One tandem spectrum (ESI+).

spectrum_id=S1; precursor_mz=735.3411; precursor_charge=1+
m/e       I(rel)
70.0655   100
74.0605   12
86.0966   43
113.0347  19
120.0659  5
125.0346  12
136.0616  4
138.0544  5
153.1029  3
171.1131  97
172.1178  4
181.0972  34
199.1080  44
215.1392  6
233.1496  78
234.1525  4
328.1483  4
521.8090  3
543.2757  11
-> Fragments with one fitting formula: 125.0346 C5H5N2O2+, 86.0966 C5H12N+, 74.0605 C3H8NO+, 70.0655 C4H8N+. Often a marker: 86.0966 (leucine or isoleucine immonium), 70.0655 (proline immonium); isomers are possible. Formula: undetermined. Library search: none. Eluted at 0.7 min.

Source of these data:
Organism or sample type: Mus musculus
MS platform: Q Exactive
Preparation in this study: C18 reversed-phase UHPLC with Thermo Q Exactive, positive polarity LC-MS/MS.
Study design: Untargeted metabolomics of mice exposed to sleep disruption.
Sample: strain: C57BL/6N; treatment: sleep disruption (group not specified); method: C18 reversed-phase UHPLC, positive mode, Q Exactive
Project: ONR MouseStudy
